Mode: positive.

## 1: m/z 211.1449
154.077 0.099
183.151 0.118 <C10H19N2O+ (loss of CO)>
211.146 1.000 <precursor>
Annotation?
Best ion formula, uncertain: C11H19N2O2+. A better scan would help confirm this. (p = 0.83). Elutes at 7.6 min.
Structure candidates for C11H18N2O2 [M+H]+, most likely first: Cyclo(proline-leucine), CC(C)CC1NC(=O)C2CCCN2C1=O: 0.24; other: 0.76

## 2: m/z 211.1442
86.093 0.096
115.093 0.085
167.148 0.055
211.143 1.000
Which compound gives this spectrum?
Ion formula C11H19N2O2+; adduct and structure open. A better scan would help confirm this. Elutes at 7.4 min.

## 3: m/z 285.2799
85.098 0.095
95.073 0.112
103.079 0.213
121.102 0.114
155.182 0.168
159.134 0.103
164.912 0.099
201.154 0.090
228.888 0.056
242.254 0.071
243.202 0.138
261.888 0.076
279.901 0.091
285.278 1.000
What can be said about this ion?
Best ion formula, uncertain: C18H37O2+. A better scan would help confirm this. Elutes at 8.2 min.

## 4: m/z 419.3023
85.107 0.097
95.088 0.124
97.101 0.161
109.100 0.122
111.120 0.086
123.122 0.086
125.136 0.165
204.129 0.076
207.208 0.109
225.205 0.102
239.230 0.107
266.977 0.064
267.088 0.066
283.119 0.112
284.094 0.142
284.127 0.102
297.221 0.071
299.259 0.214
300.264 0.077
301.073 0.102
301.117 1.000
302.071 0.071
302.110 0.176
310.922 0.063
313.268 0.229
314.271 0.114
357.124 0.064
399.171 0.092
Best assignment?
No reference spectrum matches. Formula: undetermined. By mass alone: 97.101 C7H13+. Elutes at 7.9 min.

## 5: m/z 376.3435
95.084 0.144 <C7H11+>
130.046 0.100
151.134 0.175
267.265 0.539 <C18H35O+>
268.267 0.199
279.200 0.059
286.282 0.094
341.304 1.000 <C21H41O3+ (loss of H2O + NH3)>
342.306 0.277
359.280 0.166
359.316 0.659 <C21H43O4+ (loss of NH3)>
360.279 0.103
374.234 0.114
Which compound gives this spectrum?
A weak lead: MG 18:0, C21H42O4, [M+NH4]+. (p = 0.64). Elutes at 7.9 min.

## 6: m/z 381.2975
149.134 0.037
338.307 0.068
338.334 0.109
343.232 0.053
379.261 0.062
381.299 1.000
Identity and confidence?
Ion formula C21H42NaO4+; adduct and structure open. Another ion of the same compound would help confirm this. Elutes at 7.8 min.

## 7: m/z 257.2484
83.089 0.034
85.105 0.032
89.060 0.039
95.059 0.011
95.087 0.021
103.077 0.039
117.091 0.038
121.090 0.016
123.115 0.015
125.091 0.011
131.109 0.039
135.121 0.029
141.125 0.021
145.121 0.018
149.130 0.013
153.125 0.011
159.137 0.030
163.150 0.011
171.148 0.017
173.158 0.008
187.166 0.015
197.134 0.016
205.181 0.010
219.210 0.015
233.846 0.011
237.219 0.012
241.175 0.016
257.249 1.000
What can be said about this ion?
C16H33O2+; most likely C16H32O2 as [M+H]+. No structure assigned. Elutes at 7.6 min.

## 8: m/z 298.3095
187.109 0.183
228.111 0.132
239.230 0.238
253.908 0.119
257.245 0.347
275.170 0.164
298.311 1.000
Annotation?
Best ion formula, uncertain: C19H40NO+. Elutes at 8.0 min.

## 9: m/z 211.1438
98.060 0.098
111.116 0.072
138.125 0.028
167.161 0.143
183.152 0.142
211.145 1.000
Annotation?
Best ion formula, uncertain: C11H19N2O2+. Elutes at 7.5 min.

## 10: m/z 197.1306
91.055 0.113 <C7H7+>
169.098 0.099
191.991 0.042
197.129 1.000 <precursor>
Annotation?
Best ion formula, uncertain: C13H18Na+. (p = 0.51). Elutes at 8.0 min.
Structure candidates for C13H18 [M+Na]+, most likely first: 1,1,6-Trimethyltetralin, Cc1ccc2c(c1)CCCC2(C)C: 0.28; other: 0.72

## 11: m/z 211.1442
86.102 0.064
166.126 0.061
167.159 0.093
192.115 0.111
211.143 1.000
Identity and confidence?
Ion formula C11H19N2O2+; adduct and structure open. A better scan would help confirm this. Elutes at 7.4 min.

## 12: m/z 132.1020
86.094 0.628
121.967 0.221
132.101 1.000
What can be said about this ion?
Ion formula C6H14NO2+; adduct and structure open. A better scan would help confirm this. Elutes at 8.2 min.

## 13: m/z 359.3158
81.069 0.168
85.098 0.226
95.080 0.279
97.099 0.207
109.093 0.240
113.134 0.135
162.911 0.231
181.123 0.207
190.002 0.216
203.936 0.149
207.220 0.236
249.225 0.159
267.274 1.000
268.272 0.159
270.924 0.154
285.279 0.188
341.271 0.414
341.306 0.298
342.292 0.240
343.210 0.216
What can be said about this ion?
Best ion formula, uncertain: C21H43O4+. Some main peaks are unassigned, so the spectrum may be mixed. Elutes at 7.8 min.

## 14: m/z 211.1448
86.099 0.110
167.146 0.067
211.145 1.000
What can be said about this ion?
Ion formula C11H19N2O2+; adduct and structure open. A better scan would help confirm this. Elutes at 7.9 min.

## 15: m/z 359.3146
79.053 0.099 <C6H7+>
95.067 0.094
95.084 0.077 <C7H11+>
96.088 0.079
97.100 0.127 <C7H13+>
109.101 0.066 <C8H13+>
110.106 0.106
111.116 0.049 <C8H15+>
113.108 0.079
121.068 0.087
123.119 0.101
137.131 0.094 <C10H17+>
139.141 0.211
151.145 0.072
163.909 0.075
179.179 0.079 <C13H23+>
187.117 0.059
249.257 0.187 <C18H33+>
267.268 1.000 <C18H35O+ (loss of C3H8O3)>
268.268 0.321
269.279 0.092
285.284 0.253
336.836 0.082
341.303 0.862 <C21H41O3+ (loss of H2O)>
342.302 0.358
343.306 0.099
357.277 0.070
359.313 0.183 <precursor>
What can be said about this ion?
A weak lead: MG 18:0, C21H42O4, [M+H]+. A better scan would help confirm this. (p = 0.60). Elutes at 7.7 min.

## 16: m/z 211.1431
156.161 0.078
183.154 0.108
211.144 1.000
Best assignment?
Ion formula C11H19N2O2+; adduct and structure open. A better scan would help confirm this. Elutes at 7.7 min.

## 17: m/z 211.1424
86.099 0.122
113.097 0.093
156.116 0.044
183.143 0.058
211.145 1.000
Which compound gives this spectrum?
Best ion formula, uncertain: C11H19N2O2+. Elutes at 7.9 min.

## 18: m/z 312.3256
116.107 0.079 <C6H14NO+>
250.912 0.083
270.289 0.126
312.328 1.000 <precursor>
Identity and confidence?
Best ion formula, uncertain: C20H42NO+. (p = 0.71). Elutes at 8.2 min.

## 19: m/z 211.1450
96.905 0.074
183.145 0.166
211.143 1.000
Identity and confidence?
Ion formula C11H19N2O2+; adduct and structure open. A better scan would help confirm this. Elutes at 7.8 min.

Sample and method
Organism or sample type: Staphylococcus epidermidis
Mass spectrometer: maXis
Sample: medium: Tryptic Soy Broth; setting: healthy human skin isolate; extract: methanol; material: bacterial culture supernatant extract
Project: Staphylococcus healthy skin isolates
